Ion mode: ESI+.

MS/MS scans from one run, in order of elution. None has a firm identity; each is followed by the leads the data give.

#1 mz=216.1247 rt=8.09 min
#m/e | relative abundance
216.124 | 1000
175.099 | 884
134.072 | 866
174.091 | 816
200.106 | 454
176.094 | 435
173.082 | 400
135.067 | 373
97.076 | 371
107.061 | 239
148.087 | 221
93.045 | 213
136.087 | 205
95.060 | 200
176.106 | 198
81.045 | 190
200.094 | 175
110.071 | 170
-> Composition C11H14N5+; not identified further. A better scan would help confirm this.
Assigned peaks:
- 216.124 = C11H14N5+ precursor
- 200.106 = C11H12N4+•
- 200.094 = C10H10N5+ (loss of CH4)
- 176.106 = C9H12N4+•
- 176.094 = C8H10N5+ (loss of C3H4)
- 175.099 = C9H11N4+ (loss of C2H3N)
- 174.091 = C9H10N4+•
- 173.082 = C9H9N4+ (loss of C2H5N)
- 148.087 = C8H10N3+ (loss of C3H4N2)
- 136.087 = C7H10N3+ (loss of C4H4N2)
- 135.067 = C6H7N4+ (loss of C5H7N)
- 134.072 = C7H8N3+ (loss of C4H6N2)
- 110.071 = C5H8N3+ (loss of C6H6N2)
- 107.061 = C6H7N2+ (loss of C5H7N3)
- 97.076 = C5H9N2+ (loss of C6H5N3)
- 95.060 = C5H7N2+ (loss of C6H7N3)
- 93.045 = C5H5N2+ (loss of C6H9N3)
- 81.045 = C4H5N2+ (loss of C7H9N3)

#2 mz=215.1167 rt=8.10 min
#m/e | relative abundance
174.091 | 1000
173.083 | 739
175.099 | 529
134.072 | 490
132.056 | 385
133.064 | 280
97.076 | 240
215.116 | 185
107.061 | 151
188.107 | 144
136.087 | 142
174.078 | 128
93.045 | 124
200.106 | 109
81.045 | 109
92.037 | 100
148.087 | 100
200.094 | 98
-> Mass differences fit HCN to 188.107. Small ions: 174.078 C8H8N5+, 173.083 C9H9N4+, 148.087 C8H10N3+, 107.061 C6H7N2+, 97.076 C5H9N2+, 93.045 C5H5N2+, 81.045 C4H5N2+.

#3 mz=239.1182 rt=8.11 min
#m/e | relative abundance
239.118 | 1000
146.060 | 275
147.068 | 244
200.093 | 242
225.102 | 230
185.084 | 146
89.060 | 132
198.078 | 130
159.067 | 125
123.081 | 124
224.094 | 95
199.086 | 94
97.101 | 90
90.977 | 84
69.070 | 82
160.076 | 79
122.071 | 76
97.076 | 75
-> Best ion formula, uncertain: C15H15N2O+. A better scan would help confirm this.

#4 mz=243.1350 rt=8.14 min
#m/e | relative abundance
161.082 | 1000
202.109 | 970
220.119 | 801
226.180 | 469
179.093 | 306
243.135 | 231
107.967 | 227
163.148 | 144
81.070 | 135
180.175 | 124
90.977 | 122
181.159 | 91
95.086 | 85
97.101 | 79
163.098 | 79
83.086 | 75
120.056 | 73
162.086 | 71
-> Composition C12H15N6+; not identified further. Another ion of the same compound would help confirm this.

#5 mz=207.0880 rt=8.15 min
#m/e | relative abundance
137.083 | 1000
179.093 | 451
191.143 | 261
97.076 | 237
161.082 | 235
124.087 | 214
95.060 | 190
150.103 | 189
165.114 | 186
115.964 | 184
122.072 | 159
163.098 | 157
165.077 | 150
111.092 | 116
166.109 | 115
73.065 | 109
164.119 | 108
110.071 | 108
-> Best ion formula, uncertain: C9H11N4O2+. A better scan would help confirm this.
Assigned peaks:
- 179.093 = C8H11N4O+ (loss of CO)
- 165.077 = C7H9N4O+ (loss of C2H2O)
- 163.098 = C8H11N4+ (loss of CO2)
- 161.082 = C8H9N4+ (loss of CH2O2)
- 137.083 = C6H9N4+ (loss of C3H2O2)
- 124.087 = C6H10N3+ (loss of C3HNO2)
- 122.072 = C6H8N3+ (loss of C3H3NO2)
- 111.092 = C6H11N2+ (loss of C3N2O2)
- 110.071 = C5H8N3+ (loss of C4H3NO2)
- 97.076 = C5H9N2+ (loss of C4H2N2O2)
- 95.060 = C5H7N2+ (loss of C4H4N2O2)

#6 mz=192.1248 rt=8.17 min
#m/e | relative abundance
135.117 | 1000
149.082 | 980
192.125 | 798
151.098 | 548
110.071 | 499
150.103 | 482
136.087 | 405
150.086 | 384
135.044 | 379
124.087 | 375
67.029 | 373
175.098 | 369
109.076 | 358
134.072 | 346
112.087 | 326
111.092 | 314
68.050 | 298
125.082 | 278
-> Best ion formula, uncertain: C9H14N5+.
Assigned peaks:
- 192.125 = C9H14N5+ precursor
- 175.098 = C9H11N4+ (loss of NH3)
- 151.098 = C7H11N4+ (loss of C2H3N)
- 150.103 = C8H12N3+ (loss of CH2N2)
- 149.082 = C7H9N4+ (loss of C2H5N)
- 136.087 = C7H10N3+ (loss of C2H4N2)
- 134.072 = C7H8N3+ (loss of C2H6N2)
- 125.082 = C5H9N4+ (loss of C4H5N)
- 124.087 = C6H10N3+ (loss of C3H4N2)
- 112.087 = C5H10N3+ (loss of C4H4N2)
- 111.092 = C6H11N2+ (loss of C3H3N3)
- 110.071 = C5H8N3+ (loss of C4H6N2)
- 109.076 = C6H9N2+ (loss of C3H5N3)
- 68.050 = C4H6N+ (loss of C5H8N4)
- 67.029 = C3H3N2+ (loss of C6H11N3)

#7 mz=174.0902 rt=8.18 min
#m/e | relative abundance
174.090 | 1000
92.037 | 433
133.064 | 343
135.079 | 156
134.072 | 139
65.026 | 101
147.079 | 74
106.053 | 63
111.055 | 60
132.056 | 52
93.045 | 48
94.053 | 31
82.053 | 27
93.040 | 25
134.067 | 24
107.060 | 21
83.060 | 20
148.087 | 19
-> Mass differences fit HCN to 147.079. Small ions: 134.072 C7H8N3+, 132.056 C7H6N3+.

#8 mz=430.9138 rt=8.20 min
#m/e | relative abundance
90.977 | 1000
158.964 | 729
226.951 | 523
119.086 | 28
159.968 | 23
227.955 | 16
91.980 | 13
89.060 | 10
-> Reads as salt cluster ion (C6H6O12Na7+).

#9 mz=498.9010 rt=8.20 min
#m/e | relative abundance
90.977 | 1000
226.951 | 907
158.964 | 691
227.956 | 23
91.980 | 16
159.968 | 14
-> Reads as salt cluster ion (C7H3O10F6Na6+).

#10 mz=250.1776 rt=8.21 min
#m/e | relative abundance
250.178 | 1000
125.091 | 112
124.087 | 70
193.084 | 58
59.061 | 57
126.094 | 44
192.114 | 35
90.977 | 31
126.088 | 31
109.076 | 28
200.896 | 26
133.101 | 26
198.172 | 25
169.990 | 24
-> Best ion formula, uncertain: C11H20N7+. A better scan would help confirm this.

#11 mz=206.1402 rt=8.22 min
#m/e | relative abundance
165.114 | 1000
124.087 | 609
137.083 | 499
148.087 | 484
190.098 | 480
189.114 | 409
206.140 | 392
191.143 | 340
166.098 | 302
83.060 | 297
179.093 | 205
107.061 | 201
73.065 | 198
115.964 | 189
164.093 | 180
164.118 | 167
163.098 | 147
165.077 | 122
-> Best ion formula, uncertain: C10H16N5+.
Assigned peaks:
- 206.140 = C10H16N5+ precursor
- 189.114 = C10H13N4+ (loss of NH3)
- 165.114 = C8H13N4+ (loss of C2H3N)
- 164.118 = C9H14N3+ (loss of CH2N2)
- 164.093 = C7H10N5+ (loss of C3H6)
- 163.098 = C8H11N4+ (loss of C2H5N)
- 148.087 = C8H10N3+ (loss of C2H6N2)
- 137.083 = C6H9N4+ (loss of C4H7N)
- 124.087 = C6H10N3+ (loss of C4H6N2)
- 107.061 = C6H7N2+ (loss of C4H9N3)
- 83.060 = C4H7N2+ (loss of C6H9N3)

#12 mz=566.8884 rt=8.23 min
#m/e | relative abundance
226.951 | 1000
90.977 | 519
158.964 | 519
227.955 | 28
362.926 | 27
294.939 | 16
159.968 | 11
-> Likely inorganic or metal-containing ion.

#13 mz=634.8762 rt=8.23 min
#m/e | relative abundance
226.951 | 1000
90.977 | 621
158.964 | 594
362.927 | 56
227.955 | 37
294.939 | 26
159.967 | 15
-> Likely inorganic or metal-containing ion.

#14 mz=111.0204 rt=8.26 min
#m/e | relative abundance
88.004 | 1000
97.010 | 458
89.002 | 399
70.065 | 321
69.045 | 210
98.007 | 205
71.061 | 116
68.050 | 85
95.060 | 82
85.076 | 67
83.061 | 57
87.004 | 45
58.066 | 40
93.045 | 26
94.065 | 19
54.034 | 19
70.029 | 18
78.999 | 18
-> No annotation.

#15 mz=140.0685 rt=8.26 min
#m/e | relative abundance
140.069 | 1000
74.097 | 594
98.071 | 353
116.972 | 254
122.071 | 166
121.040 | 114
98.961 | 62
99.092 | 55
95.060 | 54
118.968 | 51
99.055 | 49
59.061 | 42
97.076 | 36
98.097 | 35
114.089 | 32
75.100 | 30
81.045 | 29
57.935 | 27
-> Small ions: 99.055 C4H7N2O+, 98.071 C4H8N3+, 95.060 C5H7N2+, 59.061 C2H7N2+.

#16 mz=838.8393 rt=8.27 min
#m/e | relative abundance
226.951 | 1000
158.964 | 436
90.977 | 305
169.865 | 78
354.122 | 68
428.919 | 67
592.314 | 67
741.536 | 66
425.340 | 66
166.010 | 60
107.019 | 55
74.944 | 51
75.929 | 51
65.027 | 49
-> Reads as salt cluster ion (C12H12O24Na13+). A better scan would help confirm this.

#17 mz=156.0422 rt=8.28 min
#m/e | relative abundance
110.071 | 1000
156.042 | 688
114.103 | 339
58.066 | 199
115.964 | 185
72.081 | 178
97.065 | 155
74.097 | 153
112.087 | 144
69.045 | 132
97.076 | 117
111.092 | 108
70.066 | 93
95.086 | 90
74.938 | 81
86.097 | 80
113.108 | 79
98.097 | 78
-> Best ion formula, uncertain: C3H11NO4P+. This spectrum alone may not be enough to confirm it. Some main peaks are unassigned, so the spectrum may be mixed.

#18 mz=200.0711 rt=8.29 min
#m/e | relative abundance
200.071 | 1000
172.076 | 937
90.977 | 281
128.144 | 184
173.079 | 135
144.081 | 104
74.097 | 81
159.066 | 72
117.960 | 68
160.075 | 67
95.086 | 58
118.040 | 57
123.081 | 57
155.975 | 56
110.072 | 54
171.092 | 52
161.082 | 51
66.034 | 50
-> Mass differences fit CO to 172.076. Small ions: 159.066 C8H7N4+, 144.081 C10H10N+, 123.081 C8H11O+, 110.072 C5H8N3+, 66.034 C4H4N+.

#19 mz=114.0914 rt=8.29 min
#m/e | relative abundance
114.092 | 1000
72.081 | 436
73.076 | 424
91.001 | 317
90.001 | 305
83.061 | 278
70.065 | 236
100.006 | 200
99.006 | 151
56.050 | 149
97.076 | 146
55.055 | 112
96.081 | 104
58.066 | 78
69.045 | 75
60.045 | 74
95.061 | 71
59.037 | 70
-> C6H12NO+; most likely C6H11NO as [M+H]+. No structure assigned.

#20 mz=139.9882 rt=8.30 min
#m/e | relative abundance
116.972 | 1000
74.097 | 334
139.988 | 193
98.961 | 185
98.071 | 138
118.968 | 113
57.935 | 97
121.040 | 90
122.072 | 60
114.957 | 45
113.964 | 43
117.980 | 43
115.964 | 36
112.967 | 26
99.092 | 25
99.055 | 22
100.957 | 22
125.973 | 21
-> Likely inorganic or metal-containing ion. A better scan would help confirm this.

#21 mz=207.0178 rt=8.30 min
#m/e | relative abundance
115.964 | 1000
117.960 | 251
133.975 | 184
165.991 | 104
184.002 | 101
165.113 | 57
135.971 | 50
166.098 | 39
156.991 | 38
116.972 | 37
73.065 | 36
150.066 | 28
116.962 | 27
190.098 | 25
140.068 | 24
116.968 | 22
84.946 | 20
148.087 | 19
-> Likely inorganic or metal-containing ion.

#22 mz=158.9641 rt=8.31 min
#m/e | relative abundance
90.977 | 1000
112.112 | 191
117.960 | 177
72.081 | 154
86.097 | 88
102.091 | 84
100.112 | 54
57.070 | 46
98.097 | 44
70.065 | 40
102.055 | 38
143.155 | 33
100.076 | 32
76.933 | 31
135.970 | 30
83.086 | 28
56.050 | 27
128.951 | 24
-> Likely inorganic or metal-containing ion.

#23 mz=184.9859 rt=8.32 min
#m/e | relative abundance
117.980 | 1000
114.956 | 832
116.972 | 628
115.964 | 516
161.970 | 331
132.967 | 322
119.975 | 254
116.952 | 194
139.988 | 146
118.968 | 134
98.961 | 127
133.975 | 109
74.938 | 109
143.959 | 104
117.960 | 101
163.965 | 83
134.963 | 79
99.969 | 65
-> Likely inorganic or metal-containing ion.

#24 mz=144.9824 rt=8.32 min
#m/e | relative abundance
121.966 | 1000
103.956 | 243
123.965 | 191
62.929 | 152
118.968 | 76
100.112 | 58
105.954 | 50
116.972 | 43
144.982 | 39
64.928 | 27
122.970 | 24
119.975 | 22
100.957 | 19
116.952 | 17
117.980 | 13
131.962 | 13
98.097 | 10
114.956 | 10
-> Likely inorganic or metal-containing ion.

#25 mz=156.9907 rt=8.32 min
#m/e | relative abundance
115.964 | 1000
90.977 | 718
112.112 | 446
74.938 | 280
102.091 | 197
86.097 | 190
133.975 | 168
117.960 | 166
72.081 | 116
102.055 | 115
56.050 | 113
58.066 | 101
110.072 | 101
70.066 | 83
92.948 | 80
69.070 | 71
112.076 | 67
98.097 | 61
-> Likely inorganic or metal-containing ion. A better scan would help confirm this.
